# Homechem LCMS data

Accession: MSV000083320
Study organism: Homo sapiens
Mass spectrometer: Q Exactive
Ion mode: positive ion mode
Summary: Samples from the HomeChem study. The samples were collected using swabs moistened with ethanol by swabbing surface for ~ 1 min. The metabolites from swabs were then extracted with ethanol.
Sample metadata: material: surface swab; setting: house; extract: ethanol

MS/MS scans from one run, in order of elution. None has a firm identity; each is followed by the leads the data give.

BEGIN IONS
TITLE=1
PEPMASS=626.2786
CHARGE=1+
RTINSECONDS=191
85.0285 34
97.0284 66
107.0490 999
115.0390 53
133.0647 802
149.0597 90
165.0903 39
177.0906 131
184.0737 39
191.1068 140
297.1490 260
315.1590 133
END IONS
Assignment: Tentatively O=C(CCc1ccc(O)cc1)CC(CCc1ccc(O)cc1)OC1OCC(O)C(OC2OC(CO)C(O)C(O)C2O)C1O or a related isomer (C30H40O13, [M+NH4]+). Likely class: Diarylheptanoids. Confidence 0.52.
Ranked candidates for C30H40O13 [M+NH4]+: O=C(CCc1ccc(O)cc1)CC(CCc1ccc(O)cc1)OC1OC(CO)C(O)C(O)C1OC1OCC(O)(CO)C1O: 0.05; O=C(CCc1ccc(O)cc1)CC(CCc1ccc(O)cc1)OC1OC(COC2OC(CO)C(O)C2O)C(O)C(O)C1O: 0.04; O=C(CCc1ccc(O)cc1)CC(CCc1ccc(O)cc1)OC1OC(COC2OCC(O)(CO)C2O)C(O)C(O)C1O: 0.04; O=C(CCc1ccc(O)cc1)CC(CCc1ccc(O)cc1)OC1OCC(O)C(OC2OC(CO)C(O)C(O)C2O)C1O: 0.03; something else: 0.84
Peak formulas, by exact mass: 315.1590: C19H23O4+; 297.1490: C19H21O3+; 191.1068: C12H15O2+; 177.0906: C11H13O2+; 149.0597: C9H9O2+; 133.0647: C9H9O+; 115.0390: C5H7O3+; 107.0490: C7H7O+; 97.0284: C5H5O2+

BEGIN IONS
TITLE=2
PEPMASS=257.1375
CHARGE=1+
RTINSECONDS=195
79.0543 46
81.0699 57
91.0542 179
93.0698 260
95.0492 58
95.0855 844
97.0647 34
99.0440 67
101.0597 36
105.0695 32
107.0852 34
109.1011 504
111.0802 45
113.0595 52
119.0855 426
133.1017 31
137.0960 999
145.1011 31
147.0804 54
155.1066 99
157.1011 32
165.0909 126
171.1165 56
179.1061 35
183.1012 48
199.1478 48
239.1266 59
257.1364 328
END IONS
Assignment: Tentative composition C13H21O5+. This scan alone may not settle the call. Confidence 0.81.
Peak formulas, by exact mass: 257.1364: C13H21O5+ precursor; 239.1266: C13H19O4+; 183.1012: C10H15O3+; 165.0909: C10H13O2+; 155.1066: C9H15O2+; 147.0804: C10H11O+; 137.0960: C9H13O+; 119.0855: C9H11+; 113.0595: C6H9O2+; 111.0802: C7H11O+; 109.1011: C8H13+; 99.0440: C5H7O2+; 95.0855: C7H11+; 95.0492: C6H7O+; 93.0698: C7H9+; 91.0542: C7H7+; 81.0699: C6H9+; 79.0543: C6H7+

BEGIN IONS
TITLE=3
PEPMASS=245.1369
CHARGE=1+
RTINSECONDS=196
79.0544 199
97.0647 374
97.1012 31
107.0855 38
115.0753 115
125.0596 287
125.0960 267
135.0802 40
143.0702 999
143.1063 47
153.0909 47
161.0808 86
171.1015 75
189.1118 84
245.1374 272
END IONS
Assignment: Tentative composition C12H21O5+. This ion alone may not settle the call. Confidence 0.62.
Peak formulas, by exact mass: 245.1374: C12H21O5+ precursor; 189.1118: C9H17O4+; 171.1015: C9H15O3+; 161.0808: C7H13O4+; 153.0909: C9H13O2+; 143.1063: C8H15O2+; 143.0702: C7H11O3+; 125.0596: C7H9O2+; 115.0753: C6H11O2+; 97.0647: C6H9O+; 79.0544: C6H7+

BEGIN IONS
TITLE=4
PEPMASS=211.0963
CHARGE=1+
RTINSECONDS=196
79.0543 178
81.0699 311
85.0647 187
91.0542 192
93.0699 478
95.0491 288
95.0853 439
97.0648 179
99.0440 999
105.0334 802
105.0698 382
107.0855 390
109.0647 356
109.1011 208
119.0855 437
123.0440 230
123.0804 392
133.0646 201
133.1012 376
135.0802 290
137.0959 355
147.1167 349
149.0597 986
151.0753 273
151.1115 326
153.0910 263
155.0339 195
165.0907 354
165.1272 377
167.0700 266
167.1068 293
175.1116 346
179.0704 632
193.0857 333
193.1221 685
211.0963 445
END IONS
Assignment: [M+H]+ of C11H14O4; best candidate, uncertain: 2-(2-Hydroxyethoxy)ethyl benzoate, O=C(OCCOCCO)c1ccccc1. Likely class: Benzene and substituted derivatives. Confidence 0.53.
Ranked candidates for C11H14O4 [M+H]+: 2-(2-Hydroxyethoxy)ethyl benzoate, O=C(OCCOCCO)c1ccccc1: 0.53; something else: 0.47
Peak formulas, by exact mass: 211.0963: C11H15O4+ precursor; 193.0857: C11H13O3+; 179.0704: C10H11O3+; 167.1068: C10H15O2+; 167.0700: C9H11O3+; 165.0907: C10H13O2+; 155.0339: C7H7O4+; 153.0910: C9H13O2+; 151.0753: C9H11O2+; 149.0597: C9H9O2+; 137.0959: C9H13O+; 133.1012: C10H13+; 133.0646: C9H9O+; 123.0804: C8H11O+; 123.0440: C7H7O2+; 119.0855: C9H11+; 109.1011: C8H13+; 109.0647: C7H9O+; 107.0855: C8H11+; 105.0698: C8H9+; 105.0334: C7H5O+; 99.0440: C5H7O2+; 97.0648: C6H9O+; 95.0853: C7H11+; 95.0491: C6H7O+; 93.0699: C7H9+; 91.0542: C7H7+; 85.0647: C5H9O+; 81.0699: C6H9+; 79.0543: C6H7+

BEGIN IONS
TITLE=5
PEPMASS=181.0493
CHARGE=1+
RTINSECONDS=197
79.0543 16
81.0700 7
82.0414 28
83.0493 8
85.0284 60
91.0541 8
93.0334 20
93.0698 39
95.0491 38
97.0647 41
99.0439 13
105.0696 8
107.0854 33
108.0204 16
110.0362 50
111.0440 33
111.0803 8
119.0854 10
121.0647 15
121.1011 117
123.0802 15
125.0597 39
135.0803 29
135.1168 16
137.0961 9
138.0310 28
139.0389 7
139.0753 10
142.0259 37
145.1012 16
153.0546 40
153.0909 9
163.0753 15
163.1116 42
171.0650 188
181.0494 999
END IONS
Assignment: The ion is C9H9O4+. Confidence 1.00.
Peak formulas, by exact mass: 181.0494: C9H9O4+ precursor; 153.0546: C8H9O3+; 142.0259: C6H6O4+•; 138.0310: C7H6O3+•; 125.0597: C7H9O2+; 111.0440: C6H7O2+; 110.0362: C6H6O2+•; 99.0439: C5H7O2+; 97.0647: C6H9O+; 95.0491: C6H7O+; 93.0698: C7H9+; 93.0334: C6H5O+; 91.0541: C7H7+; 85.0284: C4H5O2+; 83.0493: C5H7O+; 79.0543: C6H7+

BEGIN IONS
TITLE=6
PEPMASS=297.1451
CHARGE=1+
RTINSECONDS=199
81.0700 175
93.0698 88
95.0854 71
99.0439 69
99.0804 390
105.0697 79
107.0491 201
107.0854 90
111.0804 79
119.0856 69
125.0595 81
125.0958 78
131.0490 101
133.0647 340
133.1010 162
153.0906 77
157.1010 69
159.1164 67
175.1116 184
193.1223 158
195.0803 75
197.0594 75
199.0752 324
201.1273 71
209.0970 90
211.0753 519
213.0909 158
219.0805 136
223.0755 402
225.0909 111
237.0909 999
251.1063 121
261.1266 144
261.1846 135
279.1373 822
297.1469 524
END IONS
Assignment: By mass alone: 159.1164 C12H15+, 157.1010 C12H13+, 133.1010 C10H13+, 125.0595 C7H9O2+, 119.0856 C9H11+, 111.0804 C7H11O+, 107.0854 C8H11+, 107.0491 C7H7O+, 105.0697 C8H9+, 99.0804 C6H11O+, 99.0439 C5H7O2+, 95.0854 C7H11+, 93.0698 C7H9+, 81.0700 C6H9+. No confident formula. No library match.

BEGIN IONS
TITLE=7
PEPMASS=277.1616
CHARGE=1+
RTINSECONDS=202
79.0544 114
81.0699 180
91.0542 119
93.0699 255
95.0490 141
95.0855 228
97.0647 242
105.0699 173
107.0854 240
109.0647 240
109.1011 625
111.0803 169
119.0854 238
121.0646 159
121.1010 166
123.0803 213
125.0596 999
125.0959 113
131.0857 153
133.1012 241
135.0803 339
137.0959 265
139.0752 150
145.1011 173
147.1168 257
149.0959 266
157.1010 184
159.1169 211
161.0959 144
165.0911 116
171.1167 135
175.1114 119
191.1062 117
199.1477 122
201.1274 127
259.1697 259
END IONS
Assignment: By mass alone: 171.1167 C13H15+, 159.1169 C12H15+, 157.1010 C12H13+, 149.0959 C10H13O+, 147.1168 C11H15+, 145.1011 C11H13+, 137.0959 C9H13O+, 133.1012 C10H13+, 131.0857 C10H11+, 123.0803 C8H11O+, 121.1010 C9H13+, 121.0646 C8H9O+, 119.0854 C9H11+, 111.0803 C7H11O+, 109.1011 C8H13+, 109.0647 C7H9O+, 107.0854 C8H11+, 105.0699 C8H9+, 97.0647 C6H9O+, 95.0855 C7H11+, 95.0490 C6H7O+, 93.0699 C7H9+, 91.0542 C7H7+, 81.0699 C6H9+, 79.0544 C6H7+. No confident formula. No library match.

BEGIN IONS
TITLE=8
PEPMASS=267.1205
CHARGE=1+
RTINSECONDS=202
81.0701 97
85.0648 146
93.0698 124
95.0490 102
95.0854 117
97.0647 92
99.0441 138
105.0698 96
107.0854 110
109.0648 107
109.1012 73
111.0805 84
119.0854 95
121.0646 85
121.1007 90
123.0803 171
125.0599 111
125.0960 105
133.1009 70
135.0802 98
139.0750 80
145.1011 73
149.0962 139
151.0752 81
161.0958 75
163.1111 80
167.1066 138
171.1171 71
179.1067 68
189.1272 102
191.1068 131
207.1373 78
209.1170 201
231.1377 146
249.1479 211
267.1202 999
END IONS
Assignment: C12H20NaO5+; most likely C12H20O5 as [M+Na]+. No structure assigned. Confidence 0.86.
Peak formulas, by exact mass: 267.1202: C12H20NaO5+ precursor; 209.1170: C12H17O3+; 191.1068: C12H15O2+; 179.1067: C11H15O2+; 167.1066: C10H15O2+; 163.1111: C11H15O+; 161.0958: C11H13O+; 151.0752: C9H11O2+; 149.0962: C10H13O+; 145.1011: C11H13+; 139.0750: C8H11O2+; 133.1009: C10H13+; 125.0599: C7H9O2+; 123.0803: C8H11O+; 121.1007: C9H13+; 121.0646: C8H9O+; 119.0854: C9H11+; 111.0805: C7H11O+; 109.1012: C8H13+; 109.0648: C7H9O+; 107.0854: C8H11+; 105.0698: C8H9+; 99.0441: C5H7O2+; 97.0647: C6H9O+; 95.0854: C7H11+; 95.0490: C6H7O+; 93.0698: C7H9+; 85.0648: C5H9O+; 81.0701: C6H9+
